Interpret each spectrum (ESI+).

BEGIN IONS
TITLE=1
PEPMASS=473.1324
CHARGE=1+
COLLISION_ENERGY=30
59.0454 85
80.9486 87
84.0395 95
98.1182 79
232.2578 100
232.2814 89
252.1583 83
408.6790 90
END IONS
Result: Composition C21H26KN2O8+; not identified further. This ion alone may not settle the call. Some main peaks are unassigned, so the spectrum may be mixed. It comes off at 1305 s.

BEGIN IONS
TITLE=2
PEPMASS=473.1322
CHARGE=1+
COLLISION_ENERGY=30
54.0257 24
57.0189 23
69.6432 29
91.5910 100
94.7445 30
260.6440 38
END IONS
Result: Composition C21H26KN2O8+; not identified further. This ion alone may not settle the call. Some main peaks are unassigned, so the spectrum may be mixed. It comes off at 1340 s.

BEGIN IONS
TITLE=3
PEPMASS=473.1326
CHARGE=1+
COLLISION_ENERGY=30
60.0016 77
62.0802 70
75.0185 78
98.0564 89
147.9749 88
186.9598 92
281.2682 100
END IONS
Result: Composition C21H26KN2O8+; not identified further. This ion alone may not settle the call. Some main peaks are unassigned, so the spectrum may be mixed. It comes off at 1428 s.

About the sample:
Species named by the depositors: Reticulitermes speratus
Acquired on: Q Exactive
Sample: isolate: SMC_MT552; organism: Reticulitermes speratus; tissue: Soldier midgut content
Repository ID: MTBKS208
